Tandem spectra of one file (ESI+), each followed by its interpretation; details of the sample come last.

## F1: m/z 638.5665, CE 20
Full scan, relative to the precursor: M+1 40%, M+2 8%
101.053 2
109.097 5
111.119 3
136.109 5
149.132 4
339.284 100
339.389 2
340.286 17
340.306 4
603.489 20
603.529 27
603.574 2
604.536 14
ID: The ion is C39H76NO5+. A better scan would help confirm this. Much of the strong signal is not assigned to this ion. Retention time: 327 s.

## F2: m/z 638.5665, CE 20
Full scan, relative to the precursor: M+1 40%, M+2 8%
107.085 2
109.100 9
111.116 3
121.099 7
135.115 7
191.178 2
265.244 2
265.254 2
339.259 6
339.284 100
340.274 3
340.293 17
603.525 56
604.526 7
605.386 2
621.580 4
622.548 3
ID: The ion is C39H76NO5+. Much of the strong signal is not assigned to this ion. Retention time: 327 s.

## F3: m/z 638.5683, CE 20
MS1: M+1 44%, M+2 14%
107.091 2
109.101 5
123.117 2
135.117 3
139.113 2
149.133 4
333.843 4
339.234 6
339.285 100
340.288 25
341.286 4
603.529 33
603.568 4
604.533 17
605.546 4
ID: The ion is C39H76NO5+. Much of the strong signal is not assigned to this ion. Retention time: 328 s.

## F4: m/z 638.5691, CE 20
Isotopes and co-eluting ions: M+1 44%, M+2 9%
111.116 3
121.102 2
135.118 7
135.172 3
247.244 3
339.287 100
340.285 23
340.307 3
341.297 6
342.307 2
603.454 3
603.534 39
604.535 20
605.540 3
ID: The ion is C39H76NO5+. Likely class: Glycerolipids. A better scan would help confirm this. Retention time: 331 s.
Peaks:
- 604.535 = C38H70NO4+
- 603.534 = C39H71O4+
- 340.285 = C20H38NO3+
- 339.287 = C21H39O3+

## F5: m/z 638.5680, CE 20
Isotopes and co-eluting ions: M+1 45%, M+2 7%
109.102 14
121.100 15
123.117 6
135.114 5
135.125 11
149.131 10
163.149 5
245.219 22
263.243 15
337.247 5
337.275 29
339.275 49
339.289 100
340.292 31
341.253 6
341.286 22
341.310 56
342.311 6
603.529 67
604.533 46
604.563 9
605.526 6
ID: Best ion formula, uncertain: C39H76NO5+. Likely class: Glycerolipids. Retention time: 333 s.
Peaks:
- 604.533 = C38H70NO4+
- 603.529 = C39H71O4+
- 341.286 = C24H37O+
- 339.289 = C21H39O3+
- 337.275 = C21H37O3+
- 163.149 = C12H19+
- 123.117 = C9H15+
- 109.102 = C8H13+

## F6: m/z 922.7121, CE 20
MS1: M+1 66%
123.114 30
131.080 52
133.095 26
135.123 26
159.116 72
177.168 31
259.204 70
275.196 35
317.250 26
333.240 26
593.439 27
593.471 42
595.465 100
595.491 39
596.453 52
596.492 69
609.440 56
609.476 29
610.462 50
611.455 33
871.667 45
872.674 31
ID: Low-mass fragments fit 131.080 C5H11N2O2+. Formula: undetermined. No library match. Retention time: 335 s.

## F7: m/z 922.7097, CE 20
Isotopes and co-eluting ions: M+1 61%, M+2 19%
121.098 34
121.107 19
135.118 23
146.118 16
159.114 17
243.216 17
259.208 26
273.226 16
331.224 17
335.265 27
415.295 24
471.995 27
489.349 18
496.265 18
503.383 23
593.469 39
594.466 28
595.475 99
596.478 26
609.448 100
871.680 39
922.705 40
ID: Formula: undetermined. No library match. Retention time: 336 s.

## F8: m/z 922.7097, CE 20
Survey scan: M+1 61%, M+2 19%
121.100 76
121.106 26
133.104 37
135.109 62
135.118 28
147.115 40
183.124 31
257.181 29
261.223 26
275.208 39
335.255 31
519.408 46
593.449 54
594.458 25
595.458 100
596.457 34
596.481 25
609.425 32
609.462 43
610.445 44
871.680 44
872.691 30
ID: Formula: undetermined. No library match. Retention time: 336 s.

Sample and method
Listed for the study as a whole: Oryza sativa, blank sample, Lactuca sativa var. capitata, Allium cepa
Mass spectrometer: Waters Xevo G2 Q-Tof
Run details: organism: Actinidia deliciosa; tissue: fruit storage parenchyma(fruit flesh)
Project: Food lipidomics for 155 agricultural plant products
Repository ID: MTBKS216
